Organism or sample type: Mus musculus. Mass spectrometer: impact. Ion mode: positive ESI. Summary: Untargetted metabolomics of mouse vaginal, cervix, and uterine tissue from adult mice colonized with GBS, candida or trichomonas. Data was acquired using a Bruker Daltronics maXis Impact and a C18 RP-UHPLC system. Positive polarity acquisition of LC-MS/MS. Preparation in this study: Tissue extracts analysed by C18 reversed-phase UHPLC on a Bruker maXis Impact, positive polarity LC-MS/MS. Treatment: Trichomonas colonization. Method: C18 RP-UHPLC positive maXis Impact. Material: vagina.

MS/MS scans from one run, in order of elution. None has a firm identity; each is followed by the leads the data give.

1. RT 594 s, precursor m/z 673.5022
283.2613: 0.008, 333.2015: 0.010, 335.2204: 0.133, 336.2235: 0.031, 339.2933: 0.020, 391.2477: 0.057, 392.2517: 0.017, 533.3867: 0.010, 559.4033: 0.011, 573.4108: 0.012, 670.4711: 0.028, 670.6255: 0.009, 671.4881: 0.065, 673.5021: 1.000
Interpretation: Likely formula C39H70O7 ([M+Na]+, ion C39H70NaO7+). This scan alone may not settle the call. Estimated probability 0.73.
Peaks: 673.5021 C39H70NaO7+ (precursor); 533.3867 C32H53O6+; 391.2477 C21H36NaO5+; 335.2204 C18H32NaO4+

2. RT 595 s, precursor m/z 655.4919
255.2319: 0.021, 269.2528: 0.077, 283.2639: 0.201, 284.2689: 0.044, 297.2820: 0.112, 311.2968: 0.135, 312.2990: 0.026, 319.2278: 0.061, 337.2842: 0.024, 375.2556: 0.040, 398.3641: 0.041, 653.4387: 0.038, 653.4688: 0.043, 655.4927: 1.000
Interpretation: Likely formula C39H68O6 ([M+Na]+, ion C39H68NaO6+). This scan alone may not settle the call. Estimated probability 0.70.
Peaks: 655.4927 C39H68NaO6+ (precursor); 375.2556 C23H35O4+; 319.2278 C20H31O3+; 311.2968 C20H39O2+; 283.2639 C18H35O2+; 255.2319 C16H31O2+

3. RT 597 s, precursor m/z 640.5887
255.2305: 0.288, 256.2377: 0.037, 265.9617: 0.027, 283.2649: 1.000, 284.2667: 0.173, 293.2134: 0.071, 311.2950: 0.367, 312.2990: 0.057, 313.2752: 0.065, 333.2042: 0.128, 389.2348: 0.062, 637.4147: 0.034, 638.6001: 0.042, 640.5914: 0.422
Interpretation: Tentative composition C39H78NO5+.
Peaks: 640.5914 C39H78NO5+ (precursor); 313.2752 C19H37O3+; 311.2950 C20H39O2+; 293.2134 C18H29O3+; 283.2649 C18H35O2+
